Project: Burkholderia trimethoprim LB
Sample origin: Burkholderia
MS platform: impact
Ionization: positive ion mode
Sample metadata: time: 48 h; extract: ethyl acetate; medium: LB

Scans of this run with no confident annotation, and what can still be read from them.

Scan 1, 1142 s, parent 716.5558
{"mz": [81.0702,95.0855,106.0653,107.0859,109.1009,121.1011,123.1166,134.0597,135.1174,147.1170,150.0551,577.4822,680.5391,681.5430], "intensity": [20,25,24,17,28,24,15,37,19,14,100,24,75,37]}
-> Small ions: 134.0597 C8H8NO+, 109.1009 C8H13+, 95.0855 C7H11+.

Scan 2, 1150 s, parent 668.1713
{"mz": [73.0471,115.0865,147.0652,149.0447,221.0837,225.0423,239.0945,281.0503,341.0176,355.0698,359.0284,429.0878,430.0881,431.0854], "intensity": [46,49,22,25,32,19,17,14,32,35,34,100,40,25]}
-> Small ions: 149.0447 C5H9O5+, 147.0652 C6H11O4+, 115.0865 C5H11N2O+.

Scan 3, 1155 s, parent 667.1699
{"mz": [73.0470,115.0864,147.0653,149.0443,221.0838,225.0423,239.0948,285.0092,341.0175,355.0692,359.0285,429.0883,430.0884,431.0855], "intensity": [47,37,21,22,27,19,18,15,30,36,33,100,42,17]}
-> Small ions: 149.0443 C5H9O5+, 147.0653 C6H11O4+, 115.0864 C5H11N2O+.

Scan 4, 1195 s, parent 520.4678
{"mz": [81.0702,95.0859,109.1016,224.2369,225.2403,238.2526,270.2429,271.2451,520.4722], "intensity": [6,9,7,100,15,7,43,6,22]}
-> Small ions: 109.1016 C8H13+, 95.0859 C7H11+, 81.0702 C6H9+. Formula candidates: C33H62NO3+ (score 0.87, explains 76%). The first would be C33H61NO3 as [M+H]+.

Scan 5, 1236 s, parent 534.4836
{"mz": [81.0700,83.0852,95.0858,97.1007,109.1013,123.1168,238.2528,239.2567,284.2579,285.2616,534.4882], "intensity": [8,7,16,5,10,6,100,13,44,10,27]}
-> Small ions: 109.1013 C8H13+, 95.0858 C7H11+, 81.0700 C6H9+. Formula candidates: C34H64NO3+ (score 0.67, explains 81%). The first would be C34H63NO3 as [M+H]+.
